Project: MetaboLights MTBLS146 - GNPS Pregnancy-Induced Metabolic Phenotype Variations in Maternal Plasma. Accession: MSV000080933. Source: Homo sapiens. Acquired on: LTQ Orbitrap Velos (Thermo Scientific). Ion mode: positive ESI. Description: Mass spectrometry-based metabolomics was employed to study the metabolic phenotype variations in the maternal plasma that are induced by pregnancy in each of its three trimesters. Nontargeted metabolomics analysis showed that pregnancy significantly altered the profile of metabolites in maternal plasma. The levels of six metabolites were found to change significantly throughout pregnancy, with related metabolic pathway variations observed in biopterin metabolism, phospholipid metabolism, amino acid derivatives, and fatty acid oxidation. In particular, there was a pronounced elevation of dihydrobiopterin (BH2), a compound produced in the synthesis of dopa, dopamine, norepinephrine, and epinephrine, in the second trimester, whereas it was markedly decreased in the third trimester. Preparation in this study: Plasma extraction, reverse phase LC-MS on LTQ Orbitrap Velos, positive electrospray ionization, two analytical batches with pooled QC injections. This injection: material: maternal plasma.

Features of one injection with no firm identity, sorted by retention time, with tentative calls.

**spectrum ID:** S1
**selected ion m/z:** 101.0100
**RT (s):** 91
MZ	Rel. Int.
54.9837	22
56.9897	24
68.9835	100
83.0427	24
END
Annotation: Likely inorganic or metal-containing ion. A better scan would help confirm this. (p = 0.78)

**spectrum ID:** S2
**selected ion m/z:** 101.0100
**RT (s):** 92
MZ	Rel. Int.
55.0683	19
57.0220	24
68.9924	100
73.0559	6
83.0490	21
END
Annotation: Likely inorganic or metal-containing ion. A better scan would help confirm this. (p = 0.78)

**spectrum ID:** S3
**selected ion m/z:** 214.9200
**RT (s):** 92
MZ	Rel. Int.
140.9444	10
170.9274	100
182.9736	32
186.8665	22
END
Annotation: Likely inorganic or metal-containing ion. A better scan would help confirm this. (p = 0.78)

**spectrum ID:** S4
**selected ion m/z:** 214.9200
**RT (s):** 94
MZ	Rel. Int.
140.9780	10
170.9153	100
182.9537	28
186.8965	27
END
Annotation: Likely inorganic or metal-containing ion. A better scan would help confirm this. (p = 0.78)

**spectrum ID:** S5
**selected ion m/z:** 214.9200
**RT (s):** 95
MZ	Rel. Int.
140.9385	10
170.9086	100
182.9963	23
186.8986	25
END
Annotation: Likely inorganic or metal-containing ion. A better scan would help confirm this. (p = 0.78)

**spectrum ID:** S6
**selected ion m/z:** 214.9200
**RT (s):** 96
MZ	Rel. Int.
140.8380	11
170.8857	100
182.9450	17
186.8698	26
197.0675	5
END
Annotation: Likely inorganic or metal-containing ion. A better scan would help confirm this. (p = 0.78)

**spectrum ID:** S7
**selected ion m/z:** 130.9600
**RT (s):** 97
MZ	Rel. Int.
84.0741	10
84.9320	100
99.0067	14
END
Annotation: Likely inorganic or metal-containing ion. A better scan would help confirm this. (p = 0.78)

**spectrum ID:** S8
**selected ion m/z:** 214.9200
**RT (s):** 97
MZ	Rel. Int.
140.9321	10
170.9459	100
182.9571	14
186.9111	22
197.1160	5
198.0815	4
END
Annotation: Likely inorganic or metal-containing ion. A better scan would help confirm this. (p = 0.78)

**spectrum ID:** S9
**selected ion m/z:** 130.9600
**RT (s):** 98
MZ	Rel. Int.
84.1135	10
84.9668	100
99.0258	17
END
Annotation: Likely inorganic or metal-containing ion. A better scan would help confirm this. (p = 0.78)

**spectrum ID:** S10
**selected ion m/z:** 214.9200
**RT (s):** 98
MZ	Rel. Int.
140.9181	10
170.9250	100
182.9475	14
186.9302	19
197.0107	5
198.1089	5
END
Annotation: Likely inorganic or metal-containing ion. (p = 0.80)

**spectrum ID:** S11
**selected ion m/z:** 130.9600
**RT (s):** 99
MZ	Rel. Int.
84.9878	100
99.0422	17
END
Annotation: Likely inorganic or metal-containing ion. A better scan would help confirm this. (p = 0.78)

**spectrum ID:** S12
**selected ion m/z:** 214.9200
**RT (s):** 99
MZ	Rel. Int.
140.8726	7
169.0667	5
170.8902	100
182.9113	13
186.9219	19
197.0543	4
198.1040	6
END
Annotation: Likely inorganic or metal-containing ion. A better scan would help confirm this. (p = 0.78)

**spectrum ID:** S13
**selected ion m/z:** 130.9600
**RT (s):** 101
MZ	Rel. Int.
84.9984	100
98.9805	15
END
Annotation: Likely inorganic or metal-containing ion. A better scan would help confirm this. (p = 0.78)

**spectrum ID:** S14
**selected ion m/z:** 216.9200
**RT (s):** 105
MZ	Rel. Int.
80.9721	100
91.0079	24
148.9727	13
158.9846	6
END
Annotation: Likely inorganic or metal-containing ion. A better scan would help confirm this. (p = 0.78)

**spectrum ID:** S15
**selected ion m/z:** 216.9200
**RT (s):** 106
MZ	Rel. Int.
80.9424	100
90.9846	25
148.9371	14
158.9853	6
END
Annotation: Likely inorganic or metal-containing ion. (p = 0.65)
